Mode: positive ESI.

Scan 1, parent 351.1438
strong (>30%): 145.101 [C11H13+] 157.102 [C12H13+] 159.081 [C11H11O+] 161.096 [C11H13O+] 171.117 [C13H15+] 173.096 [C12H13O+] 185.096 [C13H13O+] 203.070 [C12H11O3+] 203.107 [C13H15O2+] 215.107 [C14H15O2+] 217.086 [C13H13O3+] 227.107 [C15H15O2+] 229.086 [C14H13O3+] 241.087 241.123 [C16H17O2+] 245.081 [C14H13O4+] 245.117 [C15H17O3+] 259.096 [C15H15O4+] 273.076 [C15H13O5+] 273.112 [C16H17O4+] 277.119 287.128 [C17H19O4+] 291.135 305.139 [C17H21O5+] 315.123 [C18H19O5+] 319.129 319.166 333.134 [C18H21O6+]
-> Ion formula probably C18H23O7+. RT 6.6 min.

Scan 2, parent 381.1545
strong (>30%): 157.101 [C12H13+] 173.096 [C12H13O+] 185.096 [C13H13O+] 187.076 [C12H11O2+] 189.092 [C12H13O2+] 191.071 [C11H11O3+] 201.091 [C13H13O2+] 211.112 [C15H15O+] 215.107 [C14H15O2+] 229.123 [C15H17O2+] 243.101 [C15H15O3+] 257.116 259.096 [C15H15O4+] 261.112 [C15H17O4+] 275.091 [C15H15O5+] 285.112 [C17H17O4+] 289.107 [C16H17O5+] 299.091 [C17H15O5+] 299.128 [C18H19O4+] 303.123 [C17H19O5+] 317.102 [C17H17O6+] 321.145 335.112 [C17H19O7+] 335.149 [C18H23O6+] 345.132 [C19H21O6+] 349.140 363.104 363.156
-> Ion C19H25O8+, likely [M+H]+ of C19H24O8; structure open. RT 6.6 min.

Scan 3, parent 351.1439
strong (>30%): 173.096 [C12H13O+] 175.076 [C11H11O2+] 185.096 [C13H13O+] 187.112 [C13H15O+] 189.091 [C12H13O2+] 199.076 [C13H11O2+] 201.091 [C13H13O2+] 203.070 [C12H11O3+] 203.107 [C13H15O2+] 213.128 [C15H17O+] 215.107 [C14H15O2+] 217.123 [C14H17O2+] 227.106 [C15H15O2+] 231.102 [C14H15O3+] 245.081 [C14H13O4+] 245.118 [C15H17O3+] 255.101 [C16H15O3+] 259.097 [C15H15O4+] 259.133 [C16H19O3+] 273.112 [C16H17O4+] 287.127 291.086 [C15H15O6+] 291.135 305.102 [C16H17O6+] 305.139 [C17H21O5+] 315.123 [C18H19O5+] 319.130 333.134 [C18H21O6+]
-> Ion C18H23O7+, likely [M+H]+ of C18H22O7; structure open. RT 6.7 min.

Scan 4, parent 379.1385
strong (>30%): 145.101 [C11H13+] 157.101 [C12H13+] 171.117 [C13H15+] 185.096 [C13H13O+] 199.076 [C13H11O2+] 199.112 [C14H15O+] 213.091 [C14H13O2+] 215.107 [C14H15O2+] 217.086 [C13H13O3+] 227.107 [C15H15O2+] 243.102 [C15H15O3+] 255.102 [C16H15O3+] 259.096 [C15H15O4+] 269.117 [C17H17O3+] 273.112 [C16H17O4+] 287.128 [C17H19O4+] 301.107 [C17H17O5+] 315.123 [C18H19O5+] 333.133 [C18H21O6+] 343.118 [C19H19O6+] 347.124 347.160 361.126 379.138 [precursor]
medium (5-30%): 137.060 [C8H9O2+] 159.117 [C12H15+] 169.101 [C13H13+] 183.117 [C14H15+]
-> Ion C19H23O8+, likely [M+H]+ of C19H22O8; structure open. RT 6.7 min.

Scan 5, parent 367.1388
strong (>30%): 143.086 [C11H11+] 159.080 [C11H11O+] 171.117 [C13H15+] 173.096 [C12H13O+] 201.091 [C13H13O2+] 215.107 [C14H15O2+] 217.086 [C13H13O3+] 219.102 [C13H15O3+] 225.091 [C15H13O2+] 227.107 [C15H15O2+] 229.086 [C14H13O3+] 243.102 [C15H15O3+] 247.097 [C14H15O4+] 257.118 [C16H17O3+] 259.133 [C16H19O3+] 261.076 [C14H13O5+] 261.112 [C15H17O4+] 271.096 [C16H15O4+] 275.128 [C16H19O4+] 289.107 [C16H17O5+] 303.122 [C17H19O5+] 321.131 331.117 [C18H19O6+] 331.154 335.125 335.160 349.125 367.138 [precursor]
-> Ion C18H23O8+, likely [M+H]+ of C18H22O8; structure open. RT 6.7 min.

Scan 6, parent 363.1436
strong (>30%): 159.080 [C11H11O+] 187.112 [C13H15O+] 197.096 [C14H13O+] 199.112 [C14H15O+] 201.092 [C13H13O2+] 215.107 [C14H15O2+] 225.127 [C16H17O+] 229.086 [C14H13O3+] 229.122 [C15H17O2+] 239.107 [C16H15O2+] 241.123 [C16H17O2+] 243.102 [C15H15O3+] 245.118 [C15H17O3+] 253.123 [C17H17O2+] 257.081 [C15H13O4+] 257.117 [C16H17O3+] 271.134 [C17H19O3+] 285.112 [C17H17O4+] 289.107 [C16H17O5+] 299.127 [C18H19O4+] 299.165 303.121 317.102 [C17H17O6+] 317.136 327.123 [C19H19O5+] 331.130 345.131 345.146
-> Ion C19H23O7+, likely [M+H]+ of C19H22O7; structure open. RT 6.9 min.
Structure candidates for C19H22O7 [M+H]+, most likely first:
- Nagilactone C, CC(C)c1oc(=O)cc2c1C(O)C1OC(=O)C3(C)C(O)C4OC4C2(C)C13, p=27%
- CC(CO)C1OC(=O)C=C2C3(C)CC4OC4C4(C)C(=O)OC(C34)C3OC213, p=5%
- COC(=O)CC1OC(=O)C=C2C3(C)CCCC4(C)C(=O)OC(C43)C3OC213, p=4%
- Diosbulbin C, CC12CC(c3ccoc3)OC13CC(OC3=O)C1C(C(=O)O)CC(O)CC12, p=4%
- CC(C)c1oc(=O)cc2c1C(O)C1OC(=O)C3(C)CC(=O)C(O)C2(C)C13, p=4%
- not listed, p=56%

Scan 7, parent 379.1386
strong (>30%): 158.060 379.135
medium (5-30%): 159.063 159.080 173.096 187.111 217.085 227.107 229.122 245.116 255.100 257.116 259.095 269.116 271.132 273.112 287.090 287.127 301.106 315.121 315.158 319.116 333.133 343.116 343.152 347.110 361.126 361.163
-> Mass differences fit 2 H2O to 343.116, CH2O2 to 333.133, C6H10O5 to 217.085. RT 7.0 min.

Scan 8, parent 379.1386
strong (>30%): 135.081 [C9H11O+] 183.117 [C14H15+] 185.097 [C13H13O+] 199.112 [C14H15O+] 203.107 [C13H15O2+] 213.091 [C14H13O2+] 217.086 [C13H13O3+] 227.107 [C15H15O2+] 229.123 [C15H17O2+] 241.086 [C15H13O3+] 241.123 [C16H17O2+] 255.102 [C16H15O3+] 259.096 [C15H15O4+] 269.117 [C17H17O3+] 273.112 [C16H17O4+] 287.127 [C17H19O4+] 301.106 [C17H17O5+] 315.123 [C18H19O5+] 315.159 319.118 [C17H19O6+] 333.132 347.161 361.125 361.165 379.139 [precursor]
medium (5-30%): 83.049 [C5H7O+] 245.118 [C15H17O3+] 291.123 [C16H19O5+]
-> Ion formula probably C19H23O8+. RT 7.2 min.

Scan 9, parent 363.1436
strong (>30%): 171.117 [C13H15+] 185.096 [C13H13O+] 215.107 [C14H15O2+] 225.128 [C16H17O+] 229.123 [C15H17O2+] 239.107 [C16H15O2+] 243.102 [C15H15O3+] 257.117 [C16H17O3+] 285.111 [C17H17O4+] 289.144 [C17H21O4+] 299.128 [C18H19O4+] 303.123 [C17H19O5+] 317.137 [C18H21O5+] 331.129 345.132 345.170 363.144 [precursor]
medium (5-30%): 83.049 [C5H7O+] 105.070 [C8H9+] 173.096 [C12H13O+] 187.112 [C13H15O+] 197.097 [C14H13O+] 201.091 [C13H13O2+] 225.091 [C15H13O2+] 229.086 [C14H13O3+] 241.123 [C16H17O2+] 257.081 [C15H13O4+] 327.123 [C19H19O5+]
-> Ion C19H23O7+, likely [M+H]+ of C19H22O7; structure open. RT 7.4 min.
Structure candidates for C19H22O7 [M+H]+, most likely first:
- Nagilactone C, CC(C)c1oc(=O)cc2c1C(O)C1OC(=O)C3(C)C(O)C4OC4C2(C)C13, p=31%
- CC1C(=O)OC2CC34C5OC(=O)C3(OC3OC(=O)C(C)C34C(C)C5C)C21, p=15%
- COC(=O)CC1OC(=O)C=C2C3(C)CCCC4(C)C(=O)OC(C43)C3OC213, p=9%
- CC(CO)C1OC(=O)C=C2C3(C)CC4OC4C4(C)C(=O)OC(C34)C3OC213, p=4%
- not listed, p=41%

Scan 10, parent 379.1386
strong (>30%): 157.101 [C12H13+] 213.091 [C14H13O2+] 213.128 [C15H17O+] 215.107 [C14H15O2+] 227.107 [C15H15O2+] 229.122 [C15H17O2+] 231.102 [C14H15O3+] 241.122 [C16H17O2+] 245.117 [C15H17O3+] 255.101 [C16H15O3+] 255.138 [C17H19O2+] 259.097 [C15H15O4+] 273.111 [C16H17O4+] 273.148 [C17H21O3+] 287.128 [C17H19O4+] 301.107 [C17H17O5+] 315.122 [C18H19O5+] 333.133 [C18H21O6+] 343.117 [C19H19O6+] 343.154 347.125 361.126 361.165 379.139 [precursor]
medium (5-30%): 211.112 [C15H15O+] 227.070 [C14H11O3+] 269.117 [C17H17O3+] 319.117 [C17H19O6+]
-> Composition C19H23O8+; not identified further. RT 7.4 min.

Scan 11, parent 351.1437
strong (>30%): 119.086 [C9H11+] 171.117 [C13H15+] 187.112 [C13H15O+] 201.091 [C13H13O2+] 203.107 [C13H15O2+] 217.086 [C13H13O3+] 217.122 [C14H17O2+] 227.106 [C15H15O2+] 231.102 [C14H15O3+] 245.117 [C15H17O3+] 259.096 [C15H15O4+] 259.133 [C16H19O3+] 273.112 [C16H17O4+] 287.128 [C17H19O4+] 291.121 305.137 [C17H21O5+] 315.122 [C18H19O5+] 333.131 351.144 [precursor]
medium (5-30%): 159.080 [C11H11O+] 173.096 [C12H13O+] 175.075 [C11H11O2+] 175.112 [C12H15O+] 189.091 [C12H13O2+] 199.112 [C14H15O+] 213.091 [C14H13O2+] 241.122 [C16H17O2+] 255.102 [C16H15O3+]
-> Ion C18H23O7+, likely [M+H]+ of C18H22O7; structure open. RT 7.5 min.

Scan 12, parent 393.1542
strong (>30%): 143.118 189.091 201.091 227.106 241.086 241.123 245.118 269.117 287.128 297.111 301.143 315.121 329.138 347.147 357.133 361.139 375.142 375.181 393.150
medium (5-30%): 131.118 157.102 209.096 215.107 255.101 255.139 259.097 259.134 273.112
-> Mass differences fit 2 H2O to 357.133, CH2O2 + H2O to 329.138. Fragments with one fitting formula: 157.102 C12H13+, 143.118 C7H15N2O+, 131.118 C6H15N2O+. RT 7.6 min.

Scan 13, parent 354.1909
strong (>30%): 88.039 [C3H6NO2+] 175.112 [C12H15O+] 203.107 [C13H15O2+] 322.129 354.189 [precursor]
medium (5-30%): 95.086 [C7H11+] 123.081 [C8H11O+] 157.101 [C12H13+] 205.122 [C13H17O2+] 230.117 234.112 [C13H16NO3+] 234.149 [C14H20NO2+] 235.133 [C14H19O3+] 248.128 [C14H18NO3+] 262.108 262.144 [C15H20NO3+] 276.123 [C15H18NO4+] 294.134 [C15H20NO5+] 294.170 [C16H24NO4+] 304.118 308.150 [C16H22NO5+] 319.118 319.154 [C18H23O5+] 322.165 [C17H24NO5+] 336.145 336.180 [C18H26NO5+] 337.128 337.165 [C18H25O6+]
-> Ion C18H28NO6+, likely [M+H]+ of C18H27NO6; structure open. Class: Carboxylic acids and derivatives. RT 7.7 min.

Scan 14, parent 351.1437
strong (>30%): 203.107 [C13H15O2+] 213.091 [C14H13O2+] 227.107 [C15H15O2+] 231.102 [C14H15O3+] 245.117 [C15H17O3+] 273.111 [C16H17O4+] 279.946 287.127 [C17H19O4+] 290.962 291.122 [C16H19O5+] 305.137 [C17H21O5+] 333.132 [C18H21O6+] 351.144 [precursor]
medium (5-30%): 109.065 [C7H9O+] 145.102 [C11H13+] 157.101 [C12H13+] 171.117 [C13H15+] 185.096 [C13H13O+] 199.112 [C14H15O+] 217.086 [C13H13O3+] 217.123 [C14H17O2+] 229.122 [C15H17O2+] 241.123 [C16H17O2+] 255.102 [C16H15O3+] 259.097 [C15H15O4+] 259.133 [C16H19O3+] 315.123 [C18H19O5+] 333.170
-> Ion C18H23O7+, likely [M+H]+ of C18H22O7; structure open. RT 7.7 min.

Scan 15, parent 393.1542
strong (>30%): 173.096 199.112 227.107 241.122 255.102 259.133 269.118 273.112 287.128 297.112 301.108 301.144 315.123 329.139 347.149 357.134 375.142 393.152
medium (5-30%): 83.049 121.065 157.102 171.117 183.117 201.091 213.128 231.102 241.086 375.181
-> Mass differences fit 2 H2O to 357.134, CH2O2 to 347.149, CH2O2 + H2O to 329.139, C6H10O5 to 231.102. Fragments with one fitting formula: 171.117 C13H15+, 157.102 C12H13+, 121.065 C8H9O+, 83.049 C5H7O+. RT 7.8 min.

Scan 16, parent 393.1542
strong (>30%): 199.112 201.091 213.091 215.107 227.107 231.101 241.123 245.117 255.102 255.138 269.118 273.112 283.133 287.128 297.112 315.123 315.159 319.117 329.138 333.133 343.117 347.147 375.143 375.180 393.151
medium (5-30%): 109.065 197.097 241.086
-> Mass differences fit H2O to 375.143, C2H4O2 to 333.133, CH2O2 + H2O to 329.138, C6H10O5 to 231.101. Fragments with one fitting formula: 109.065 C7H9O+. RT 8.0 min.

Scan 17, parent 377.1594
strong (>30%): 159.081 [C11H11O+] 185.096 [C13H13O+] 197.096 [C14H13O+] 217.123 [C14H17O2+] 229.123 [C15H17O2+] 239.107 [C16H15O2+] 243.138 [C16H19O2+] 253.123 [C17H17O2+] 257.081 [C15H13O4+] 257.118 [C16H17O3+] 271.096 [C16H15O4+] 271.132 [C17H19O3+] 285.149 [C18H21O3+] 299.128 [C18H19O4+] 313.143 [C19H21O4+] 317.139 [C18H21O5+] 327.123 [C19H19O5+] 331.117 [C18H19O6+] 331.154 [C19H23O5+] 359.148 377.157 [precursor]
medium (5-30%): 107.086 [C8H11+] 109.065 [C7H9O+] 189.091 [C12H13O2+] 215.107 [C14H15O2+] 243.102 [C15H15O3+] 331.191 345.097
-> Ion C20H25O7+, likely [M+H]+ of C20H24O7; structure open. RT 8.1 min.

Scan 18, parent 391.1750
strong (>30%): 119.085 [C9H11+] 123.080 [C8H11O+] 159.081 [C11H11O+] 163.076 [C10H11O2+] 185.096 [C13H13O+] 189.091 [C12H13O2+] 191.107 [C12H15O2+] 197.096 [C14H13O+] 213.091 [C14H13O2+] 215.107 [C14H15O2+] 227.107 [C15H15O2+] 229.086 [C14H13O3+] 241.123 [C16H17O2+] 245.118 [C15H17O3+] 255.101 [C16H15O3+] 269.118 [C17H17O3+] 273.112 [C16H17O4+] 287.128 [C17H19O4+] 297.112 [C18H17O4+] 301.144 [C18H21O4+] 315.122 [C18H19O5+] 329.138 [C19H21O5+] 333.133 [C18H21O6+] 343.117 [C19H19O6+] 347.148 [C19H23O6+] 357.170 375.142 [C20H23O7+] 375.180
-> Ion C21H27O7+, likely [M+H]+ of C21H26O7; structure open. RT 8.1 min.

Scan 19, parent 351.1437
strong (>30%): 109.065 [C7H9O+] 157.101 [C12H13+] 159.117 [C12H15+] 171.081 [C12H11O+] 173.096 [C12H13O+] 185.096 [C13H13O+] 187.112 [C13H15O+] 191.107 [C12H15O2+] 199.112 [C14H15O+] 203.107 [C13H15O2+] 213.091 [C14H13O2+] 217.122 [C14H17O2+] 227.107 [C15H15O2+] 231.102 [C14H15O3+] 245.093 245.117 [C15H17O3+] 255.102 [C16H15O3+] 259.096 [C15H15O4+] 259.133 [C16H19O3+] 273.112 [C16H17O4+] 287.128 [C17H19O4+] 291.123 [C16H19O5+] 305.138 [C17H21O5+] 305.175 315.159 333.132 [C18H21O6+] 333.169 351.144 [precursor]
-> Ion C18H23O7+, likely [M+H]+ of C18H22O7; structure open. RT 8.3 min.

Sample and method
Listed for the study as a whole: Synechococcus, environmental samples
Mass spectrometer: Q Exactive
Preparation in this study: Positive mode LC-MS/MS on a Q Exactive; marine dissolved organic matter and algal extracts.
Method: positive mode MS/MS, Q Exactive
Data set: DOM Interlab-LCMS 2021 - lab22
Tags: interlab study, DOM
